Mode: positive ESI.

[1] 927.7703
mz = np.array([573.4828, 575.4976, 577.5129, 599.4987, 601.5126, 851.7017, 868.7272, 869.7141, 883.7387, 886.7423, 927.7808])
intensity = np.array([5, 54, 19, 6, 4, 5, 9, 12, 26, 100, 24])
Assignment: Tentative composition C57H103N2O7+. Another ion of the same compound would help confirm this. Confidence 0.89. RT = 9.8 min.
Peak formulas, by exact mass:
m/z 573.4828 C32H65N2O6+
m/z 575.4976 C32H67N2O6+
m/z 577.5129 C32H69N2O6+
m/z 883.7387 C56H99O7+ loss of CH4N2
m/z 886.7423 C55H100NO7+ loss of C2H3N
m/z 927.7808 precursor

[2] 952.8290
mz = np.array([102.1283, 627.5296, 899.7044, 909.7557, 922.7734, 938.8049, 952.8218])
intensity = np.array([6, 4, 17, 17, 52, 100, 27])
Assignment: Tentative composition C61H110NO6+. Much of the strong signal is not assigned to this ion. RT = 9.9 min

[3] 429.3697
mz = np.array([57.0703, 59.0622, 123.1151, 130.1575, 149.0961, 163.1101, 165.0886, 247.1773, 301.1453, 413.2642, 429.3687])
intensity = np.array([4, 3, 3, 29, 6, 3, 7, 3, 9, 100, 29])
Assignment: Tentative composition C29H49O2+. A better scan would help confirm this. Much of the strong signal is not assigned to this ion. RT = 9.7 min

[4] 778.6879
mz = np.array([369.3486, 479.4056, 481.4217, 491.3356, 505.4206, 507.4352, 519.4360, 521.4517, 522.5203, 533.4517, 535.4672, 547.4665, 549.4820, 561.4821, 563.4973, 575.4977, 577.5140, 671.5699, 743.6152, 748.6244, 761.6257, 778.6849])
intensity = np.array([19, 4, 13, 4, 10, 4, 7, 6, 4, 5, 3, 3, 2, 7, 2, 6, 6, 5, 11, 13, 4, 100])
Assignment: Composition C48H92NO6+; not identified further. RT = 9.8 min

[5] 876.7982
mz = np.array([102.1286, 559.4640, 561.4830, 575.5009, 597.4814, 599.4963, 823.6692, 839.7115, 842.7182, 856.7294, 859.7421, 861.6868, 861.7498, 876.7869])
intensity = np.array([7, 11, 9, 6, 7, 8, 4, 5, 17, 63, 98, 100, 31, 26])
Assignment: Tentative composition C55H106NO6+. Much of the strong signal is not assigned to this ion. RT = 10.0 min

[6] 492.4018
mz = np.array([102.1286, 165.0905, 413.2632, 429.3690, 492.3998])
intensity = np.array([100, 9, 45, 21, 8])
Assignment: Tentative composition C30H54NO4+. A better scan would help confirm this. RT = 9.7 min

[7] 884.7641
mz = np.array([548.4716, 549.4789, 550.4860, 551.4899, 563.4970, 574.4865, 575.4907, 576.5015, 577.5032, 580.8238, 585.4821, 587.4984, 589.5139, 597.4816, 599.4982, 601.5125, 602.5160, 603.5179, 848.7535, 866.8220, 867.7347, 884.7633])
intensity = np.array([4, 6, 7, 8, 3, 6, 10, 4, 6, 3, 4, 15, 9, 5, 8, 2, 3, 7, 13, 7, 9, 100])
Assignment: Composition C56H102NO6+; not identified further. RT = 10.2 min

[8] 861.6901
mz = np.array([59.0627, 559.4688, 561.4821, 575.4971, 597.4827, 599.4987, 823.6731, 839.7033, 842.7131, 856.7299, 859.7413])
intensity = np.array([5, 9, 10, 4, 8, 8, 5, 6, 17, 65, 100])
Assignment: Composition C54H94NaO6+; not identified further. Another ion of the same compound would help confirm this. Much of the strong signal is not assigned to this ion. RT = 10.0 min

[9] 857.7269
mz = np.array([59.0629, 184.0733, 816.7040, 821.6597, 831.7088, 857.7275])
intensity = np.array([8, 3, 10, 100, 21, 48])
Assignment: Tentative composition C53H97N2O6+. Another ion of the same compound would help confirm this. Much of the strong signal is not assigned to this ion. RT = 9.8 min

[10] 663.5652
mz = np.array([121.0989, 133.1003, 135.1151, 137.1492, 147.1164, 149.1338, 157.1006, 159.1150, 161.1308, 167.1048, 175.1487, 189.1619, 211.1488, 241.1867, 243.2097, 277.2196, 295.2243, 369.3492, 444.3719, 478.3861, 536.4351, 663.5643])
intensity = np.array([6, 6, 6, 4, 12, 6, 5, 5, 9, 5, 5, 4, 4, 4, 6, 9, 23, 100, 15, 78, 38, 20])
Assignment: Likely formula C45H74O3 ([M+H]+, ion C45H75O3+). Class: Steroids and steroid derivatives. Confidence 0.93. RT = 9.9 min.
Peak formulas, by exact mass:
m/z 133.1003 C10H13+
m/z 147.1164 C11H15+
m/z 157.1006 C12H13+
m/z 243.2097 C18H27+
m/z 295.2243 C18H31O3+
m/z 369.3492 C27H45+
m/z 444.3719 C33H48+•
m/z 663.5643 precursor

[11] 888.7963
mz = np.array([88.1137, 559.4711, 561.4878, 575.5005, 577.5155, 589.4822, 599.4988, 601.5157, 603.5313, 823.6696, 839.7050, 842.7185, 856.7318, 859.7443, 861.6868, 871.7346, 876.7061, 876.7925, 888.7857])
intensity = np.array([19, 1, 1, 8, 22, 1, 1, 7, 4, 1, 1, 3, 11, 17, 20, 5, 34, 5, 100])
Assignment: Composition C56H106NO6+; not identified further. RT = 10.0 min

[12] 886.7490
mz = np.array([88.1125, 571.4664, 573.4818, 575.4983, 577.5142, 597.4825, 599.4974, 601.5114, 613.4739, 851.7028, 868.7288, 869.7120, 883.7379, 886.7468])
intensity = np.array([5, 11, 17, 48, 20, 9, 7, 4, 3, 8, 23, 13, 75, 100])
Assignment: Composition C55H100NO7+; not identified further. A better scan would help confirm this. RT = 9.8 min

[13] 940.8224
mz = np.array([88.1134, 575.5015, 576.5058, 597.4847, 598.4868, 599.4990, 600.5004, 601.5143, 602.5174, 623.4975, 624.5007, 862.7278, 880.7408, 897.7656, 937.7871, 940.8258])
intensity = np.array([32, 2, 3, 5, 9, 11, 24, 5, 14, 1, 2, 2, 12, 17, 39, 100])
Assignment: Tentative composition C60H110NO6+. A better scan would help confirm this. RT = 10.1 min

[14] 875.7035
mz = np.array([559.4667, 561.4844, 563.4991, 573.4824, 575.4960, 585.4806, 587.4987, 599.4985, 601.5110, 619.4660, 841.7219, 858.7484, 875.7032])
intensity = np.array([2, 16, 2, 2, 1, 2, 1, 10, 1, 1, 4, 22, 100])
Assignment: Tentative composition C55H96NaO6+. Confidence 0.71. RT = 10.1 min.
Peak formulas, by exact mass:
m/z 559.4667 C34H64NaO4+
m/z 573.4824 C35H66NaO4+
m/z 585.4806 C36H66NaO4+
m/z 875.7032 precursor

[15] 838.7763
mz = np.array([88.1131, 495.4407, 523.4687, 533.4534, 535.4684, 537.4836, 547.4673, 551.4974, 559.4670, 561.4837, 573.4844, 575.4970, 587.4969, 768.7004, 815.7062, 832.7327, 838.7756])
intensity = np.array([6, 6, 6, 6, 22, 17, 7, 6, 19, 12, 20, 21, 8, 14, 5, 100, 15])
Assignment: Tentative composition C52H104NO6+. A better scan would help confirm this. Much of the strong signal is not assigned to this ion. RT = 10.1 min

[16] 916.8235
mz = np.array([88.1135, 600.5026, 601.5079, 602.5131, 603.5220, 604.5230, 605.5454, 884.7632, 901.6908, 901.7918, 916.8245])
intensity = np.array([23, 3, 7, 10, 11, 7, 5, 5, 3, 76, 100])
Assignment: Tentative composition C58H110NO6+. A better scan would help confirm this. RT = 10.3 min

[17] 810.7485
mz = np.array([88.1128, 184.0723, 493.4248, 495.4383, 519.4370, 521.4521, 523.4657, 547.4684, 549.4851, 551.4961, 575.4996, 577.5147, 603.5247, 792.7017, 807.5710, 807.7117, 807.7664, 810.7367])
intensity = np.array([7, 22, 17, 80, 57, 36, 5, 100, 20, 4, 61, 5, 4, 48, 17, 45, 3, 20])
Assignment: Tentative composition C50H100NO6+. Much of the strong signal is not assigned to this ion. RT = 9.9 min

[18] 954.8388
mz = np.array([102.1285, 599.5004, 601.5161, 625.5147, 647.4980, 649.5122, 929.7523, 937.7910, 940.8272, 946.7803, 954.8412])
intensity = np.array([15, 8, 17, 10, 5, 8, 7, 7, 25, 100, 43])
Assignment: Tentative composition C61H112NO6+. A better scan would help confirm this. RT = 10.1 min

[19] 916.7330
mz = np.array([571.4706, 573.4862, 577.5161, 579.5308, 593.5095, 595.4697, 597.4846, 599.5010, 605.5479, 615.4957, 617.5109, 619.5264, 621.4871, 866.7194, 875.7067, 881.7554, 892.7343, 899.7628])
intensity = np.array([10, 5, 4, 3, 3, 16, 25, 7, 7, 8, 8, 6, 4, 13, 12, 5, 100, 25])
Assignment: Tentative composition C59H98NO6+. RT = 9.8 min

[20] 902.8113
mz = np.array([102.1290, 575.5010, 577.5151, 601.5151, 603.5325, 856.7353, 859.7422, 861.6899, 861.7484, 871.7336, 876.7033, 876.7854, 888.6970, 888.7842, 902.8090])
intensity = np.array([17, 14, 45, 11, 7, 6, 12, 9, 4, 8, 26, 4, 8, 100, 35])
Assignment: Tentative composition C57H108NO6+. A better scan would help confirm this. Much of the strong signal is not assigned to this ion. RT = 10.0 min

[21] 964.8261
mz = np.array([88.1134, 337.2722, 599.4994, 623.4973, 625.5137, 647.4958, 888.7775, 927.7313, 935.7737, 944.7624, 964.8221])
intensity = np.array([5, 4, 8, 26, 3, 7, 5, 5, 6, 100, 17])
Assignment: Tentative composition C62H110NO6+. Much of the strong signal is not assigned to this ion. RT = 10.0 min

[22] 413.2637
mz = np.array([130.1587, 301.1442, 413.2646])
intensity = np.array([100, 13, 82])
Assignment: Tentative composition C22H33N6O2+. Confidence 0.51. RT = 9.7 min.
Peak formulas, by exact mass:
m/z 130.1587 C8H20N+
m/z 413.2646 precursor

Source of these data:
Species: Homo sapiens
Material: plasma
Data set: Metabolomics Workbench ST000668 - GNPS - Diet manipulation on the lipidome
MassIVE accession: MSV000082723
